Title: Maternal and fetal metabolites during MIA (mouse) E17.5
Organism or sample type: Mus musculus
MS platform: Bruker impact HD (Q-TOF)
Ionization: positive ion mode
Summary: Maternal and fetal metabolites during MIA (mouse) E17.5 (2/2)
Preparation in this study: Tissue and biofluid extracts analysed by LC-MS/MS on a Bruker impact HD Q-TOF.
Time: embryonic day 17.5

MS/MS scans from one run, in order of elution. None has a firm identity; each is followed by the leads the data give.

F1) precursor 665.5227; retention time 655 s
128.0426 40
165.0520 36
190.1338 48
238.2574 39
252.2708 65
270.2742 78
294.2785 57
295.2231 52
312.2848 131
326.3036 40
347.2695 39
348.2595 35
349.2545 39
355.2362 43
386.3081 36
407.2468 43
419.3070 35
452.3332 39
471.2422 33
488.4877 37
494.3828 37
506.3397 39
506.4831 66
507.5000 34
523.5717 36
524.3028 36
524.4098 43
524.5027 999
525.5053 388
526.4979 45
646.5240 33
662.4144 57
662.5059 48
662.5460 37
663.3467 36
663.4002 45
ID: A weak lead: PE-Cer 33:0;O3, C35H73N2O7P, [M+H]+.
Peaks:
  294.2785 = C19H36NO+
  524.5027 = C33H66NO3+

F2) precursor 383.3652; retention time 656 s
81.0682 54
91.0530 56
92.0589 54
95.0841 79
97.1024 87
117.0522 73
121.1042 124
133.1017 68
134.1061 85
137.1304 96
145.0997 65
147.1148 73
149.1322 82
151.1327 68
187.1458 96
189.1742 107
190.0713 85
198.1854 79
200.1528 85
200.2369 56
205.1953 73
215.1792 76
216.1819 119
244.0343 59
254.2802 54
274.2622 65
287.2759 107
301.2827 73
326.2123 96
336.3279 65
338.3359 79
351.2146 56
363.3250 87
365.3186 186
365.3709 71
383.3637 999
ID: Fragments with one fitting formula: 149.1322 C11H17+. Formula: undetermined. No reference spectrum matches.

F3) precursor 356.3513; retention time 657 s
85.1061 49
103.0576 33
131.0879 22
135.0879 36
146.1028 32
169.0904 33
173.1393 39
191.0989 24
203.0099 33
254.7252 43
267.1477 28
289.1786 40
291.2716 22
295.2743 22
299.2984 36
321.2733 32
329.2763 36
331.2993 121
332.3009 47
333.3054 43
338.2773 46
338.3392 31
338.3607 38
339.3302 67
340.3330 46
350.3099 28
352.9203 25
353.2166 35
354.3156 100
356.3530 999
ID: Ion formula probably C22H46NO2+.

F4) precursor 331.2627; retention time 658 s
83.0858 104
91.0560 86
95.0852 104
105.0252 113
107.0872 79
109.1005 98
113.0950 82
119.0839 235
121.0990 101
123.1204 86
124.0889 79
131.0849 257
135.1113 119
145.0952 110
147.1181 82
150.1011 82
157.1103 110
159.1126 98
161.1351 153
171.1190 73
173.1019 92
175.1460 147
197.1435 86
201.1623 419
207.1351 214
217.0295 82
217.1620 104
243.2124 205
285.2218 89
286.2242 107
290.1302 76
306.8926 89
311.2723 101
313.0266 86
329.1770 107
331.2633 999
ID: The ion is C22H35O2+.

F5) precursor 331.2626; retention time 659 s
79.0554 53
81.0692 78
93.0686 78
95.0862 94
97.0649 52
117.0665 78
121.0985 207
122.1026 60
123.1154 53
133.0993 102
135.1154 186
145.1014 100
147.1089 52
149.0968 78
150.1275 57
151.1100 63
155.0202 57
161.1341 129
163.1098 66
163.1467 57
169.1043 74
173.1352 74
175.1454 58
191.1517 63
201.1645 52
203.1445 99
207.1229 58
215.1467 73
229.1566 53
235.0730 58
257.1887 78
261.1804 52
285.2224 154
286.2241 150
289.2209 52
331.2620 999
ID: The ion is C22H35O2+.

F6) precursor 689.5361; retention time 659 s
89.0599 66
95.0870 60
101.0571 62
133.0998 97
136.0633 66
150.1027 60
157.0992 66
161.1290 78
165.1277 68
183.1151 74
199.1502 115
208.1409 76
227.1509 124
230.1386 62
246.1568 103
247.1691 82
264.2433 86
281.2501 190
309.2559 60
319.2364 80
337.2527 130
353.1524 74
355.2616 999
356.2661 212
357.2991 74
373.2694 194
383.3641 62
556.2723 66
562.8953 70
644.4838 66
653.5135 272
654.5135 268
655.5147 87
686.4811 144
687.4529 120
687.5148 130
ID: Mass differences fit 2 H2O to 653.5135. Fragments with one fitting formula: 89.0599 C4H9O2+. Formula: undetermined. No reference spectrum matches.

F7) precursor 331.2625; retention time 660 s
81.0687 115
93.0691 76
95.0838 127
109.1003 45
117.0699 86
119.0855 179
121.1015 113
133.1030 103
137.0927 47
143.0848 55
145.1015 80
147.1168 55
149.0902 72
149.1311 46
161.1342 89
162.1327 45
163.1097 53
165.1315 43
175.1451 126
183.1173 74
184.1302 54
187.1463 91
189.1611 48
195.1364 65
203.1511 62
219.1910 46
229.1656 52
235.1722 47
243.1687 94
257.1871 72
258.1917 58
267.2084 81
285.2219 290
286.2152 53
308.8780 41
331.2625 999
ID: The ion is C22H35O2+.

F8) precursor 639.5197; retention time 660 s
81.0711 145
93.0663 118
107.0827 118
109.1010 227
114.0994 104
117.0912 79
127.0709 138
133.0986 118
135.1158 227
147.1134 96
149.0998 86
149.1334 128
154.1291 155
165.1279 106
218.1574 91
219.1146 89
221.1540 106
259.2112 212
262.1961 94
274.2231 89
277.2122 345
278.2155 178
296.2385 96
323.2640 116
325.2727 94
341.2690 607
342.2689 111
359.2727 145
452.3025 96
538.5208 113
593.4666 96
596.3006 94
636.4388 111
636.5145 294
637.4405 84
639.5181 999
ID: Fragments with one fitting formula: 135.1158 C10H15+, 117.0912 C6H13O2+, 109.1010 C8H13+. Formula: undetermined. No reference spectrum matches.
